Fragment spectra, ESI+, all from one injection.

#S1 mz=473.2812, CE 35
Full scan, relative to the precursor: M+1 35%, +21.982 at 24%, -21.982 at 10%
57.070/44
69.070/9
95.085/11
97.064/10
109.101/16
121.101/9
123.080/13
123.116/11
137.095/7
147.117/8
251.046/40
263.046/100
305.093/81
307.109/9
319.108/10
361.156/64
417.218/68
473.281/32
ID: C28H42O4P+; most likely C28H41O4P as [M+H]+. No structure assigned. Estimated probability 0.82. Elutes at 687 s.
Peak formulas, by exact mass: 57.070 C4H9+ | 69.070 C5H9+ | 95.085 C7H11+ | 97.064 C6H9O+ | 109.101 C8H13+ | 121.101 C9H13+ | 123.080 C8H11O+ | 123.116 C9H15+ | 137.095 C9H13O+ | 147.117 C11H15+ | 251.046 C12H12O4P+ | 263.046 C13H12O4P+ | 305.093 C16H18O4P+ (C12H24 lost) | 307.109 C16H20O4P+ (C12H22 lost) | 319.108 C17H20O4P+ (C11H22 lost) | 361.156 C20H26O4P+ (C8H16 lost) | 417.218 C24H34O4P+ (C4H8 lost) | 473.281 C28H42O4P+ (precursor)
Structure candidates for C28H41O4P [M+H]+, most likely first: CC(C)(C)c1cc2c(c(C(C)(C)C)c1)OP(=O)(O)Oc1c-2cc(C(C)(C)C)cc1C(C)(C)C: 19% | CC(C)c1cc(C(C)(C)C)cc2c1OP(=O)(O)Oc1c(cc(C(C)(C)C)cc1C(C)(C)C)C2 (in silico): 3% | something else: 78%

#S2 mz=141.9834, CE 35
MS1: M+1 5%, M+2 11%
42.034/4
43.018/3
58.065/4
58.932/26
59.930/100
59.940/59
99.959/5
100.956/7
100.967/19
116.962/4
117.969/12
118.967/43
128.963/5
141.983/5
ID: Reads as inorganic or metal-containing ion. Estimated probability 0.80. Elutes at 644 s.

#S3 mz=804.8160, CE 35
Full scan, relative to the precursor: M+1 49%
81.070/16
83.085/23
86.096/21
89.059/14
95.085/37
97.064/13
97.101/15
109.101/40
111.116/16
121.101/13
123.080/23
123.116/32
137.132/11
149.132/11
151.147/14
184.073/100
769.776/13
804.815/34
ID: Precursor loses H2O + NH3 to 769.776. Small ions: 151.147 C11H19+, 149.132 C11H17+, 137.132 C10H17+, 123.116 C9H15+, 123.080 C8H11O+, 121.101 C9H13+, 111.116 C8H15+, 109.101 C8H13+, 97.101 C7H13+, 97.064 C6H9O+, 95.085 C7H11+, 89.059 C4H9O2+, 86.096 C5H12N+, 83.085 C6H11+, 81.070 C6H9+. No confident formula. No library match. Elutes at 741 s.

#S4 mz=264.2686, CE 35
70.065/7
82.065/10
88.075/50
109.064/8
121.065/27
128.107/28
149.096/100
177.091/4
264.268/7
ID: Small ions: 82.065 C5H8N+, 70.065 C4H8N+. No confident formula. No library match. The spectrum may be mixed. Elutes at 571 s.

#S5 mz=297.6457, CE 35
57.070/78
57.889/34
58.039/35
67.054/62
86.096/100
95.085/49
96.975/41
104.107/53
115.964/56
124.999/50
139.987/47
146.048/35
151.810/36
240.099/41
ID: Reads as multiply charged ion. Another ion of the same compound would help confirm this. Estimated probability 0.90. Elutes at 784 s.

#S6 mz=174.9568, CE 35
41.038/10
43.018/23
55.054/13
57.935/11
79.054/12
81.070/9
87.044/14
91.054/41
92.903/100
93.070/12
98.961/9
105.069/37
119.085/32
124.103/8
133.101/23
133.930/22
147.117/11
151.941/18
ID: No confident formula. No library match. Elutes at 667 s.

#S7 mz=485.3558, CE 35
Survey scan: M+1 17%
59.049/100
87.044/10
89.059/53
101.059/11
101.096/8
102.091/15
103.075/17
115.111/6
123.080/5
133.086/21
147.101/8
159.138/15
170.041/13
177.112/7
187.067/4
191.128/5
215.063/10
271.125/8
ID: Small ions: 159.138 C9H19O2+, 147.101 C7H15O3+, 133.086 C6H13O3+, 115.111 C7H15O+, 103.075 C5H11O2+, 102.091 C5H12NO+, 101.096 C6H13O+, 101.059 C5H9O2+, 89.059 C4H9O2+, 87.044 C4H7O2+, 59.049 C3H7O+. Often a marker: 133.086 (polyethylene glycol unit), 89.059 (polyethylene glycol unit); isomers are possible. No confident formula. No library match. Elutes at 581 s.

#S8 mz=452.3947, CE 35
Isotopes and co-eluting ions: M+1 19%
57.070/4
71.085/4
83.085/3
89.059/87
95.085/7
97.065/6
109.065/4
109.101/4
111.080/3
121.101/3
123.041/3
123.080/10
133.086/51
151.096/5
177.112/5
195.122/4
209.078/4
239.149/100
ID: Likely CCCCCCCCCCCCCCOCCOCCOCCOCCOCCO or a close isomer (C24H50O6, [M+NH4]+). Estimated probability 0.73. Elutes at 671 s.
Peak formulas, by exact mass: 71.085 C5H11+ | 95.085 C7H11+ | 97.065 C6H9O+ | 109.101 C8H13+ | 123.080 C8H11O+ | 151.096 C6H15O4+ | 239.149 C10H23O6+
Structure candidates for C24H50O6 [M+NH4]+, most likely first: CCCCCCCCCCCCCCOCCOCCOCCOCCOCCO: 73% | something else: 27%

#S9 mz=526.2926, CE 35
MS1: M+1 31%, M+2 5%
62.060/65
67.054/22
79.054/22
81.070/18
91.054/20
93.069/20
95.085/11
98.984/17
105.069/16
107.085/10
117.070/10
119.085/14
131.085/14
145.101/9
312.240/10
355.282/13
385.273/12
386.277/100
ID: Best ion formula, uncertain: C27H45NO7P+. Likely class: Glycerophospholipids. Estimated probability 0.88. Elutes at 588 s.
Peak formulas, by exact mass: 62.060 C2H8NO+ | 67.054 C5H7+ | 79.054 C6H7+ | 81.070 C6H9+ | 91.054 C7H7+ | 93.069 C7H9+ | 95.085 C7H11+ | 98.984 H4O4P+ | 105.069 C8H9+ | 107.085 C8H11+ | 117.070 C9H9+ | 119.085 C9H11+ | 131.085 C10H11+ | 145.101 C11H13+ | 385.273 C25H37O3+ (C2H8NO4P lost)

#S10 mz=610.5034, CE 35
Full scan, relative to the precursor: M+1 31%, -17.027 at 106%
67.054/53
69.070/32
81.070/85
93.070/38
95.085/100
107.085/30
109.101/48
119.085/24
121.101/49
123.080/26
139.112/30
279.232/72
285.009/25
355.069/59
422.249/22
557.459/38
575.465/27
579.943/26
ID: Best ion formula, uncertain: C36H68NO6+. Estimated probability 0.54. Elutes at 684 s.
Peak formulas, by exact mass: 67.054 C5H7+ | 69.070 C5H9+ | 81.070 C6H9+ | 93.070 C7H9+ | 95.085 C7H11+ | 107.085 C8H11+ | 109.101 C8H13+ | 119.085 C9H11+ | 121.101 C9H13+ | 123.080 C8H11O+ | 139.112 C9H15O+ | 279.232 C18H31O2+ | 575.465 C36H63O5+ (H2O + NH3 lost)

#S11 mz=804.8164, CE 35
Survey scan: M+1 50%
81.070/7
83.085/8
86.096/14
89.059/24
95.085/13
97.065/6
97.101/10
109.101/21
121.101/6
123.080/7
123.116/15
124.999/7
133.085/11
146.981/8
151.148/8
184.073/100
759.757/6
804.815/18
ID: Small ions: 151.148 C11H19+, 133.085 C6H13O3+, 123.116 C9H15+, 123.080 C8H11O+, 121.101 C9H13+, 109.101 C8H13+, 97.101 C7H13+, 97.065 C6H9O+, 95.085 C7H11+, 89.059 C4H9O2+, 86.096 C5H12N+, 83.085 C6H11+, 81.070 C6H9+. Often a marker: 89.059 (polyethylene glycol unit); isomers are possible. No confident formula. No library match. Elutes at 709 s.

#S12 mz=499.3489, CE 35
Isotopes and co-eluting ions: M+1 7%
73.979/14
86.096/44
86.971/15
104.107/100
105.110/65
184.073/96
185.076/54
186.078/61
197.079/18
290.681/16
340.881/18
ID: Small ions: 104.107 C5H14NO+, 86.096 C5H12N+. Often a marker: 104.107 (choline); isomers are possible. No confident formula. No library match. Elutes at 795 s.

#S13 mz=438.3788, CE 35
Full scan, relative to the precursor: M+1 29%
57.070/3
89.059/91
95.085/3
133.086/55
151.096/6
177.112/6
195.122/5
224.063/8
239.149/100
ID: C23H52NO6+; most likely C23H48O6 as [M+NH4]+. No structure assigned. Estimated probability 0.88. Elutes at 653 s.
Peak formulas, by exact mass: 151.096 C6H15O4+ | 195.122 C8H19O5+ | 239.149 C10H23O6+ (C13H29N lost)
Structure candidates for C23H48O6 [M+NH4]+, most likely first: 2-[2-[2-[2-(2-tridecoxyethoxy)ethoxy]ethoxy]ethoxy]ethanol, CCCCCCCCCCCCCOCCOCCOCCOCCOCCO: 20% | CCCCCCCCCCCC(C)OCCOCCOCCOCCOCCO (in silico): 11% | something else: 69%

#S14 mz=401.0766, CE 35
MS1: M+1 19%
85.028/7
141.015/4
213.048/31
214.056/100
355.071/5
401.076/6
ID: Formula candidates: C20H15F2N2O3S+ (score 0.50, explains 100%); C17H16F3N2O4S+ (score 0.26, explains 100%). Top candidate: [M+H]+ of C20H14F2N2O3S. If C20H15F2N2O3S+: peaks explained: 355.071 C19H13F2N2OS+, 85.028 C4H5O2+. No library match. Elutes at 563 s.

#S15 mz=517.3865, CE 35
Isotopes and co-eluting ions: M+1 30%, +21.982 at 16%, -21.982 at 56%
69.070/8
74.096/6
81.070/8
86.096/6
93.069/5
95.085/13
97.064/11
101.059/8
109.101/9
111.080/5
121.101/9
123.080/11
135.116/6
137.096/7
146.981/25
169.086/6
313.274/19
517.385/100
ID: Small ions: 169.086 C9H13O3+, 137.096 C9H13O+, 135.116 C10H15+, 123.080 C8H11O+, 121.101 C9H13+, 111.080 C7H11O+, 109.101 C8H13+, 101.059 C5H9O2+, 97.064 C6H9O+, 95.085 C7H11+, 93.069 C7H9+, 86.096 C5H12N+, 81.070 C6H9+, 74.096 C4H12N+, 69.070 C5H9+. Often a marker: 86.096 (leucine or isoleucine immonium); isomers are possible. No confident formula. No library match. Elutes at 688 s.

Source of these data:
Sample origin: Homo sapiens
Mass spectrometer: Thermo Orbitrap Fusion Lumos Tribrid
Study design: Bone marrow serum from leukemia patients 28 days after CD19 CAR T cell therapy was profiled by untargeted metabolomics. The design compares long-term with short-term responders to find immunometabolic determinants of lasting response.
Run details: material: bone marrow serum; time: day 28 after CAR T infusion; clinical group: leukemia, long-term responder to CD19 CAR T therapy; treatment: CD19 CAR T cell therapy; method: reversed-phase positive
Data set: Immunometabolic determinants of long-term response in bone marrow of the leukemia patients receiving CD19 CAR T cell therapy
